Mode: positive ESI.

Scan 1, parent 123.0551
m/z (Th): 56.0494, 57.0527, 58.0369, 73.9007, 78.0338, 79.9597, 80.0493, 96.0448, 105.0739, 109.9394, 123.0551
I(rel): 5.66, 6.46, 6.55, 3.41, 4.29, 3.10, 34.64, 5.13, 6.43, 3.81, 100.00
label: C3H6N+ (C3HNO lost), -, -, -, C5H4N+ (CH3NO lost), -, C5H6N+ (HNCO lost), C5H6NO+ (HCN lost), -, -, C6H7N2O+ precursor
Annotation: Likely formula C6H6N2O ([M+H]+, ion C6H7N2O+). A better scan would help confirm this. The spectrum may be mixed. It comes off at 82 s. Energy setting: 50.
Chance of each structure for C6H6N2O [M+H]+: Nicotinamide, NC(=O)c1cccnc1, p=39%; Isonicotinamide, NC(=O)c1ccncc1, p=8%; 4H-pyrrolo[1,2-e][1,2,5]oxadiazine, C1=NOc2cccn2C1, p=8%; other, p=45%

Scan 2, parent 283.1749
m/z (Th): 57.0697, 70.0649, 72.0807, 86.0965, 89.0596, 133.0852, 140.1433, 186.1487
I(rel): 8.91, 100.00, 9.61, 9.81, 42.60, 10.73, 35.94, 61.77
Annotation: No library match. No confident formula. By mass alone: 140.1433 C9H18N+, 89.0596 C4H9O2+, 86.0965 C5H12N+, 72.0807 C4H10N+, 70.0649 C4H8N+, 57.0697 C4H9+. The spectrum may be mixed. It comes off at 88 s. Energy setting: 50.

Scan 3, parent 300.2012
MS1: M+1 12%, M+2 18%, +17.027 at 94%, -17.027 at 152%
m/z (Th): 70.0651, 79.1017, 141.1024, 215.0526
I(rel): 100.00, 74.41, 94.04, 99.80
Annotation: Composition C12H30NO7+; not identified further. This ion alone may not settle the call. Some main peaks are unassigned, so the spectrum may be mixed. It comes off at 90 s. Energy setting: 50.

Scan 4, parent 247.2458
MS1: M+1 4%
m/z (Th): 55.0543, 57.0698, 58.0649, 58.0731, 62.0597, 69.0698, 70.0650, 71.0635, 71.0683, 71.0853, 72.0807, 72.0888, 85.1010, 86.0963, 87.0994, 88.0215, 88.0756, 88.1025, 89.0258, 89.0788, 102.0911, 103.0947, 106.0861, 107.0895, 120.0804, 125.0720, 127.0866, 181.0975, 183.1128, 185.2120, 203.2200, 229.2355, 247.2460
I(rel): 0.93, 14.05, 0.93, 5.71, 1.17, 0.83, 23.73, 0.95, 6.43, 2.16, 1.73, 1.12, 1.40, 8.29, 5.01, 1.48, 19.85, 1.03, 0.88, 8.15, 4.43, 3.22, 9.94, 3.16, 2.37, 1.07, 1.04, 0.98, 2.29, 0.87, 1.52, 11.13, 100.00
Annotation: Composition C14H32NO2+; not identified further. The selected precursor is its M+1 isotope peak. It comes off at 96 s. Energy setting: 50.

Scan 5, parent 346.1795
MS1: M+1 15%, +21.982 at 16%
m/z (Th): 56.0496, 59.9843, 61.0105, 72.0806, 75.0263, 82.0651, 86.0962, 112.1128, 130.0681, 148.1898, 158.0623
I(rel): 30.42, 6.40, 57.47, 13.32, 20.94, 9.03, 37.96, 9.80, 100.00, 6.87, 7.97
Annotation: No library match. Candidate ion formulas, none certain: C15H28N3O4S+ (score 0.32, explains 83%). By mass alone: 86.0962 C5H12N+, 82.0651 C5H8N+, 72.0806 C4H10N+, 56.0496 C3H6N+. It comes off at 96 s. Energy setting: 50.

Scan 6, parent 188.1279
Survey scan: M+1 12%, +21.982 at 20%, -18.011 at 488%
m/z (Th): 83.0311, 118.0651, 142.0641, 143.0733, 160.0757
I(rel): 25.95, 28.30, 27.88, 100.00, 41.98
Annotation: Best ion formula, uncertain: C9H18NO3+. It comes off at 98 s. Energy setting: 50.

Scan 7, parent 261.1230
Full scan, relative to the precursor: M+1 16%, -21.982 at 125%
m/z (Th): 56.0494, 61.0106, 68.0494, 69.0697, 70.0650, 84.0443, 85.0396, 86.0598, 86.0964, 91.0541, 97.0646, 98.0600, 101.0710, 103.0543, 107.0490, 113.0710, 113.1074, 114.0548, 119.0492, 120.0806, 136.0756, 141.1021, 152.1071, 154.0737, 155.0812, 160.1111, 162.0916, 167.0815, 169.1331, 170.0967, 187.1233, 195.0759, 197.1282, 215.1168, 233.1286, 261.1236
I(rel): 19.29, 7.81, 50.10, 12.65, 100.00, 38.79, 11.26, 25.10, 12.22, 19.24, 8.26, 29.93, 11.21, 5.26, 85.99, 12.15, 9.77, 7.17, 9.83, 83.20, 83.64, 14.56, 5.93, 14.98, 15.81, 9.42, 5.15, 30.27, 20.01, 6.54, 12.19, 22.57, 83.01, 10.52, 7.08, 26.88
label: C3H6N+, -, C4H6N+, C5H9+, C4H8N+, C4H6NO+, C3H5N2O+, C4H8NO+, C5H12N+, C7H7+, C6H9O+, C5H8NO+, C4H9N2O+, C8H7+, C7H7O+, C5H9N2O+, C6H13N2+, C5H8NO2+, C8H7O+, C8H10N+, C8H10NO+, C7H13N2O+, C9H14NO+, C7H10N2O2+•, C7H11N2O2+, C11H14N+, C10H12NO+ (C4H5NO2 lost), C8H11N2O2+ (C6H6O lost), -, C12H12N+ (C2H5NO3 lost), C12H15N2+ (C2H2O3 lost), C9H11N2O3+ (C5H6 lost), -, C13H15N2O+ (CH2O2 lost), C13H17N2O2+ (CO lost), C14H17N2O3+ precursor
Annotation: Likely cyclo(tyrosyl-prolyl), O=C1NC(Cc2ccc(O)cc2)C(=O)N2CCCC12 or a close isomer (C14H16N2O3, [M+H]+). Likely class: Carboxylic acids and derivatives. It comes off at 100 s. Energy setting: 50.
Chance of each structure for C14H16N2O3 [M+H]+: cyclo(tyrosyl-prolyl), O=C1NC(Cc2ccc(O)cc2)C(=O)N2CCCC12, p=89%; other, p=11%

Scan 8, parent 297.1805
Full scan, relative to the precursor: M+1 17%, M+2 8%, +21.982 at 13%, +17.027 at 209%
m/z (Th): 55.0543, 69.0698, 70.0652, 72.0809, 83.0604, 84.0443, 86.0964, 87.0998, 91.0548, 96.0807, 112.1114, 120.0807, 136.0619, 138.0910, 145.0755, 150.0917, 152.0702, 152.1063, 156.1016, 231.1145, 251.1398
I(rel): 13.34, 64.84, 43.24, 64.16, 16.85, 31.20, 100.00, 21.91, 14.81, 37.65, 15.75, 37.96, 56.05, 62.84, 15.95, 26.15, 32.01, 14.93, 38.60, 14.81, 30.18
label: C4H7+, C5H9+, C4H8N+, C4H10N+, C4H7N2+, C4H6NO+, C5H12N+, -, C7H7+, C6H10N+, C7H14N+, C8H10N+, -, C8H12NO+, C9H9N2+, C9H12NO+, C8H10NO2+, C9H14NO+, C8H14NO2+, -, -
Annotation: Best ion formula, uncertain: C15H25N2O4+. It comes off at 101 s. Energy setting: 50.

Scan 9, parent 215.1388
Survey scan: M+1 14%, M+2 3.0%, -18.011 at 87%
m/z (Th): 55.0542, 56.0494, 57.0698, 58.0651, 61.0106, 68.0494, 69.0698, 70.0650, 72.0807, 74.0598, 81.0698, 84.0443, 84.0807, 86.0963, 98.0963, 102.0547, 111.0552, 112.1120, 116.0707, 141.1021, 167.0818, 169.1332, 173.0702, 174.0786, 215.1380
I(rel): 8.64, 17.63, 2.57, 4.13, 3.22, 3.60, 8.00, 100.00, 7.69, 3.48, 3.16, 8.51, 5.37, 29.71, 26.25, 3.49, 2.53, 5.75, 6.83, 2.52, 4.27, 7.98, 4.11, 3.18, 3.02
label: C4H7+, C3H6N+, -, C3H8N+, -, -, C5H9+, C4H8N+, C4H10N+, -, -, C4H6NO+, C5H10N+, C5H12N+, C6H12N+, -, -, C7H14N+, C5H10NO2+ (C5H9NO lost), -, C8H11N2O2+ (C2H8O lost), C9H17N2O+ (CH2O2 lost), -, -, C10H19N2O3+ precursor
Annotation: Likely H-Pro-Val-OH, CC(C)C(NC(=O)C1CCCN1)C(=O)O or a close isomer (C10H18N2O3, [M+H]+). Likely class: Carboxylic acids and derivatives. It comes off at 101 s. Energy setting: 50.
Chance of each structure for C10H18N2O3 [M+H]+: H-Pro-Val-OH, CC(C)C(NC(=O)C1CCCN1)C(=O)O, p=74%; other, p=26%

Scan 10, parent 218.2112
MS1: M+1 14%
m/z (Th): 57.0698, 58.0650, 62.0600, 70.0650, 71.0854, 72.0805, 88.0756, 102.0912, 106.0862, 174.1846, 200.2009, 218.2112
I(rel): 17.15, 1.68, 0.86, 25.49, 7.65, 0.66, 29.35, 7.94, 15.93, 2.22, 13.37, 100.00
label: C4H9+, C3H8N+, -, C4H8N+, C5H11+, -, C4H10NO+, C5H12NO+, C4H12NO2+, C10H24NO+ (C2H4O lost), C12H26NO+ (H2O lost), C12H28NO2+ precursor
Annotation: [M+H]+ of C12H27NO2; best candidate, uncertain: 2-[2-hydroxyethyl(octyl)amino]ethanol, CCCCCCCCN(CCO)CCO. It comes off at 102 s. Energy setting: 50.
Chance of each structure: 2-[2-hydroxyethyl(octyl)amino]ethanol, CCCCCCCCN(CCO)CCO as [M+H]+, p=60%; Dodecanoic acid, CCCCCCCCCCCC(=O)O as [M+NH4]+, p=7%; other, p=33%

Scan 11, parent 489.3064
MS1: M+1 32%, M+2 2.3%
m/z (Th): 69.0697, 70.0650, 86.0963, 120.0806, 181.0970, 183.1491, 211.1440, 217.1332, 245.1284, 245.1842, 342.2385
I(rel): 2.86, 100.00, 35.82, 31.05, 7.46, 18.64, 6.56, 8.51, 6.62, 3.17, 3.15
label: -, C4H8N+, C5H12N+, C8H10N+, C9H13N2O2+, C10H19N2O+, C11H19N2O2+, C13H17N2O+, C14H17N2O2+, -, -
Annotation: Likely formula C26H40N4O5 ([M+H]+, ion C26H41N4O5+). Likely class: Polypeptides. It comes off at 103 s. Energy setting: 50.
Chance of each structure for C26H40N4O5 [M+H]+: CCC(C)C(NC(=O)C(NC(=O)C1CCCN1C(=O)C(N)Cc1ccccc1)C(C)CC)C(=O)O (in silico), p=5%; CCC(C)C(NC(=O)C1CCCN1C(=O)C(N)Cc1ccccc1)C(=O)NC(CC(C)C)C(=O)O (in silico), p=5%; other, p=90%

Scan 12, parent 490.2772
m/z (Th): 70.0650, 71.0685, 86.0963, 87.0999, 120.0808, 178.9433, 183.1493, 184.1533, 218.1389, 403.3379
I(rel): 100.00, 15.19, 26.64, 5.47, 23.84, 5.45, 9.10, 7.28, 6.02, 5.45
label: C4H8N+, -, C5H12N+, -, C8H10N+, -, -, -, C10H20NO4+, -
Annotation: Best ion formula, uncertain: C22H45KNO8+. This ion alone may not settle the call. It comes off at 105 s. Energy setting: 50.

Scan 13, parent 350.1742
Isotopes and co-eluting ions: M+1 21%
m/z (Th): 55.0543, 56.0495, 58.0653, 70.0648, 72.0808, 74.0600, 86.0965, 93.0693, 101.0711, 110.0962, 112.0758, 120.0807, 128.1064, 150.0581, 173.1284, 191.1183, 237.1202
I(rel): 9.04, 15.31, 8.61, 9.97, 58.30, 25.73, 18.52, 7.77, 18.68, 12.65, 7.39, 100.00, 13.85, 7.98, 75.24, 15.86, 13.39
label: C4H7+, C3H6N+, C3H8N+, C4H8N+, C4H10N+, C3H8NO+, C5H12N+, C7H9+, C4H9N2O+, C7H12N+, C6H10NO+, C8H10N+, C7H14NO+, C5H12NO2S+, C8H17N2O2+, C11H15N2O+, -
Annotation: Best ion formula, uncertain: C14H28N3O5S+. It comes off at 117 s. Energy setting: 50.
Chance of each structure for C14H27N3O5S [M+H]+: Thr-Val-Met, CSCCC(NC(=O)C(NC(=O)C(N)C(C)O)C(C)C)C(=O)O, p=30%; other, p=70%

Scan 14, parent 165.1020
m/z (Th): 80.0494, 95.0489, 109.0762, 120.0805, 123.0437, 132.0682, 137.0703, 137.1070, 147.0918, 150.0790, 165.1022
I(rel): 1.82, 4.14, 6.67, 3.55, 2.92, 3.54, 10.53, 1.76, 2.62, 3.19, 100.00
label: C5H6N+ (C4H7NO lost), C6H7O+ (C3H6N2 lost), C6H9N2+ (C3H4O lost), C8H10N+ (CH3NO lost), -, C8H8N2+•, C7H9N2O+ (C2H4 lost), C8H13N2+ (CO lost), C9H11N2+ (H2O lost), C8H10N2O+•, C9H13N2O+ precursor
Annotation: Likely formula C9H12N2O ([M+H]+, ion C9H13N2O+). It comes off at 126 s. Energy setting: 50.

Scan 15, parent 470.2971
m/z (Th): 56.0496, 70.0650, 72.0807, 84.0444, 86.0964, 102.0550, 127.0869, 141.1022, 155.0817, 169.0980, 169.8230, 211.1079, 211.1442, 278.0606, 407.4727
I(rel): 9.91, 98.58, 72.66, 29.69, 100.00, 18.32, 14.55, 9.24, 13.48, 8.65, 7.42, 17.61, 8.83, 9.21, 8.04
label: C3H6N+, C4H8N+, C4H10N+, C4H6NO+, C5H12N+, C4H8NO2+, C6H11N2O+, C7H13N2O+, C7H11N2O2+, -, -, C10H15N2O3+, C11H19N2O2+, -, -
Annotation: Likely formula C22H39N5O6 ([M+H]+, ion C22H40N5O6+). Likely class: Polypeptides. A better scan would help confirm this. It comes off at 131 s. Energy setting: 50.
Chance of each structure for C22H39N5O6 [M+H]+: CC(C)C(NC(=O)C(NC(=O)C(NC(=O)C1CCCN1C(=O)CN)C(C)C)C(C)C)C(=O)O (in silico), p=19%; other, p=81%

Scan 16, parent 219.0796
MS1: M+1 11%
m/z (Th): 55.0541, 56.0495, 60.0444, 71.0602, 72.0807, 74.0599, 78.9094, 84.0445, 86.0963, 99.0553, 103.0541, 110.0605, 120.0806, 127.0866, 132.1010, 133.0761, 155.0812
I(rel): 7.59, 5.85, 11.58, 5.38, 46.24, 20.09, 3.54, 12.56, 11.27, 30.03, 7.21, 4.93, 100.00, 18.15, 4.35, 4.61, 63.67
label: C4H7+, C3H6N+, C2H6NO+, C3H7N2+, C4H10N+, C3H8NO+, -, C4H6NO+, C5H12N+, C4H7N2O+, C8H7+, C6H8NO+, C8H10N+ (H5NO3S lost), C6H11N2O+ (C2H4O2S lost), C6H14NO2+ (C2HNOS lost), C8H9N2+ (H6O3S lost), C7H11N2O2+ (CH4OS lost)
Annotation: Best ion formula, uncertain: C8H15N2O3S+. It comes off at 135 s. Energy setting: 50.

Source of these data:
Source: Escherichia coli
Mass spectrometer: Thermo Orbitrap Exploris 240
Sample metadata: strain: clinical isolate; time: 0 h; material: culture supernatant; treatment: untreated growth control
Study: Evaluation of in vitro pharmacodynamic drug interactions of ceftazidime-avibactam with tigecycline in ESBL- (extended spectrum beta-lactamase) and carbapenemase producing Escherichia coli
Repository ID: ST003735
